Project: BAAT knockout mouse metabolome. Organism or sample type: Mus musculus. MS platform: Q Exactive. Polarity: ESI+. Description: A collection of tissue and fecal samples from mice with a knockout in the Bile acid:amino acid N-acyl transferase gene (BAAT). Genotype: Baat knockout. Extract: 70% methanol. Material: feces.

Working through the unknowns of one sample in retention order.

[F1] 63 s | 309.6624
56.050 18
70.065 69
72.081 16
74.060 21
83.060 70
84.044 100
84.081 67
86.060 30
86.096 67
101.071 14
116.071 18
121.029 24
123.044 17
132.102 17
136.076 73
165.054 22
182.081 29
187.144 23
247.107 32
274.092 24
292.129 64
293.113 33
Low-mass fragments fit 101.071 C4H9N2O+, 86.096 C5H12N+, 86.060 C4H8NO+, 84.081 C5H10N+, 84.044 C4H6NO+, 83.060 C4H7N2+, 74.060 C3H8NO+, 72.081 C4H10N+, 70.065 C4H8N+, 56.050 C3H6N+. Possible markers: 86.096 (leucine or isoleucine immonium), 84.081 (lysine or pipecolate immonium), 84.044 (glutamate or glutamine fragment).

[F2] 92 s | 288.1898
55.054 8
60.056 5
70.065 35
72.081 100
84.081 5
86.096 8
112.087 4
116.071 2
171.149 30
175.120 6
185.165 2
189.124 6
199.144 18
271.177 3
Low-mass fragments fit 171.149 C9H19N2O+, 86.096 C5H12N+, 72.081 C4H10N+, 70.065 C4H8N+, 55.054 C4H7+. Possible markers: 70.065 (proline immonium).

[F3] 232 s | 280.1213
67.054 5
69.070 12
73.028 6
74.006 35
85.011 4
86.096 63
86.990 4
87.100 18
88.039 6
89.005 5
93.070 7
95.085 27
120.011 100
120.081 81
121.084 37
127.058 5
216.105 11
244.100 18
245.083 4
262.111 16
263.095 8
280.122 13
Ion C11H22NO5S+, likely [M+H]+ of C11H21NO5S; structure open. Class: Carboxylic acids and derivatives. A better scan would help confirm this. Estimated probability 0.90.
Chance of each structure for C11H21NO5S [M+H]+: 0.12 CCCCCC(O)C(SCC(N)C(=O)O)C(=O)O (in silico); 0.88 none of these
Peaks: 280.122: C11H22NO5S+ (precursor); 263.095: C11H19O5S+ (loss of NH3); 262.111: C11H20NO4S+ (loss of H2O); 244.100: C11H18NO3S+ (loss of 2 H2O); 216.105: C10H18NO2S+ (loss of CH2O2 + H2O); 127.058: C7H11S+; 120.081: C8H10N+; 120.011: C3H6NO2S+; 95.085: C7H11+; 93.070: C7H9+; 89.005: C3H5OS+; 88.039: C3H6NO2+; 86.990: C3H3OS+; 86.096: C5H12N+; 85.011: C4H5S+; 74.006: C2H4NS+; 73.028: C3H5O2+; 69.070: C5H9+; 67.054: C5H7+

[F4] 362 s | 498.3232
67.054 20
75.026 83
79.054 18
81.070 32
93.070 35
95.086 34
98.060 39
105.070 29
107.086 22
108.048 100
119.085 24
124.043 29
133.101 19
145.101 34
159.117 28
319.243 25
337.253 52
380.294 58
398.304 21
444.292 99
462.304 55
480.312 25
[M+H]+ of C27H47NO5S; best candidate, uncertain: CC(CCC(=O)NCCS(C)=O)C1CCC2C3C(O)CC4CC(O)CCC4(C)C3CC(O)C12C. Class: Steroids and steroid derivatives. Estimated probability 0.56.
Chance of each structure for C27H47NO5S [M+H]+: 0.56 CC(CCC(=O)NCCS(C)=O)C1CCC2C3C(O)CC4CC(O)CCC4(C)C3CC(O)C12C; 0.44 none of these
Peaks: 462.304: C27H44NO3S+ (loss of 2 H2O); 444.292: C27H42NO2S+ (loss of 3 H2O); 398.304: C26H40NO2+; 380.294: C26H38NO+; 337.253: C24H33O+; 319.243: C24H31+; 159.117: C12H15+; 145.101: C11H13+; 133.101: C10H13+; 124.043: C3H10NO2S+; 119.085: C9H11+; 108.048: C3H10NOS+; 107.086: C8H11+; 105.070: C8H9+; 98.060: C5H8NO+; 95.086: C7H11+; 93.070: C7H9+; 81.070: C6H9+; 79.054: C6H7+; 75.026: C3H7S+; 67.054: C5H7+

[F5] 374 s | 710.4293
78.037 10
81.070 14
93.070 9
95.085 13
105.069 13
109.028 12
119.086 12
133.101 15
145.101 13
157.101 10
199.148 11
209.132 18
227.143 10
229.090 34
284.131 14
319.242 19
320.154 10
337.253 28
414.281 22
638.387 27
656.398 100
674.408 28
Tentative composition C38H64NO9S+. Estimated probability 0.52.
Peaks: 674.408: C38H60NO7S+ (loss of 2 H2O); 656.398: C38H58NO6S+ (loss of 3 H2O); 638.387: C38H56NO5S+ (loss of H8O4); 414.281: C26H40NOS+; 337.253: C24H33O+; 320.154: C14H26NO5S+; 319.242: C24H31+; 284.131: C14H22NO3S+; 229.090: C11H17O3S+; 227.143: C16H19O+; 209.132: C16H17+; 199.148: C15H19+; 157.101: C12H13+; 145.101: C11H13+; 133.101: C10H13+; 119.086: C9H11+; 109.028: C6H5O2+; 105.069: C8H9+; 95.085: C7H11+; 93.070: C7H9+; 81.070: C6H9+; 78.037: C2H8NS+

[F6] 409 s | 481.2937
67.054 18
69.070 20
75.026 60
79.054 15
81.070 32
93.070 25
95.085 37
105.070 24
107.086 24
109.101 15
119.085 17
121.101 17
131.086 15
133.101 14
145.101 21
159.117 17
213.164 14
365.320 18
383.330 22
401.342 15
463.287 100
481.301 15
Low-mass fragments fit 159.117 C12H15+, 145.101 C11H13+, 133.101 C10H13+, 131.086 C10H11+, 119.085 C9H11+, 109.101 C8H13+, 107.086 C8H11+, 105.070 C8H9+, 95.085 C7H11+, 93.070 C7H9+, 81.070 C6H9+, 79.054 C6H7+, 69.070 C5H9+, 67.054 C5H7+.

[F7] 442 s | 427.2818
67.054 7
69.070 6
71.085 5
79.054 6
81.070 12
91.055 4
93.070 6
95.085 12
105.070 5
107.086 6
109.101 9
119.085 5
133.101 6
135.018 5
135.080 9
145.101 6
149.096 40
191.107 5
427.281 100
Likely methyl (3alpha)-3-hydroxy-12-oxocholan-24-oate, COC(=O)CCC(C)C1CCC2C3CCC4CC(O)CCC4(C)C3CC(=O)C12C or a close isomer (C25H40O4, [M+Na]+). Class: Steroids and steroid derivatives. This ion alone may not settle the call. Estimated probability 0.73.
Peaks: 427.281: C25H40NaO4+ (precursor); 191.107: C12H15O2+; 149.096: C10H13O+; 145.101: C11H13+; 135.080: C9H11O+; 133.101: C10H13+; 119.085: C9H11+; 109.101: C8H13+; 107.086: C8H11+; 105.070: C8H9+; 95.085: C7H11+; 93.070: C7H9+; 91.055: C7H7+; 81.070: C6H9+; 79.054: C6H7+; 71.085: C5H11+; 69.070: C5H9+; 67.054: C5H7+

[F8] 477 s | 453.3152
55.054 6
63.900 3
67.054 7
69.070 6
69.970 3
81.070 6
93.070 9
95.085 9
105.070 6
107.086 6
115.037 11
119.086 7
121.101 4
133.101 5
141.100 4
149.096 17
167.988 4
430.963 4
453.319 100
Low-mass fragments fit 149.096 C10H13O+, 133.101 C10H13+, 119.086 C9H11+, 107.086 C8H11+, 105.070 C8H9+, 95.085 C7H11+, 93.070 C7H9+, 81.070 C6H9+, 69.070 C5H9+, 67.054 C5H7+, 55.054 C4H7+.
